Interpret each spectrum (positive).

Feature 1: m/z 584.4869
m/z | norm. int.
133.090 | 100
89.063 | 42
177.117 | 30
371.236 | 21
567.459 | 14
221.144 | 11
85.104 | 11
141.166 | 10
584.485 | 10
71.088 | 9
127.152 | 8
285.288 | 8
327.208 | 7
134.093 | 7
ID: Precursor loses NH3 to 567.459. Retention time: 472 s.

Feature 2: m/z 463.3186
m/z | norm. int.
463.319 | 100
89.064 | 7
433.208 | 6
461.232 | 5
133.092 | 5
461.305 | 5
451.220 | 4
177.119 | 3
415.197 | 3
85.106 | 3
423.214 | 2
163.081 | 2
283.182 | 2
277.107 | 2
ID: Tentative composition C24H44N2NaO5+. This ion alone may not settle the call. Retention time: 433 s.

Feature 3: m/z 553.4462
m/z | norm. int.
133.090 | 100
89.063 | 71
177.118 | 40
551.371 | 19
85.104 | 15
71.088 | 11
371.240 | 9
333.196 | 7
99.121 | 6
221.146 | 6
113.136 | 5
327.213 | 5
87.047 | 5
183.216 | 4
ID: Tentative composition C28H61N2O8+. This ion alone may not settle the call. Much of the strong signal is not assigned to this ion. Retention time: 439 s.

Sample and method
Sample origin: Homo sapiens
Mass spectrometer: maXis
Preparation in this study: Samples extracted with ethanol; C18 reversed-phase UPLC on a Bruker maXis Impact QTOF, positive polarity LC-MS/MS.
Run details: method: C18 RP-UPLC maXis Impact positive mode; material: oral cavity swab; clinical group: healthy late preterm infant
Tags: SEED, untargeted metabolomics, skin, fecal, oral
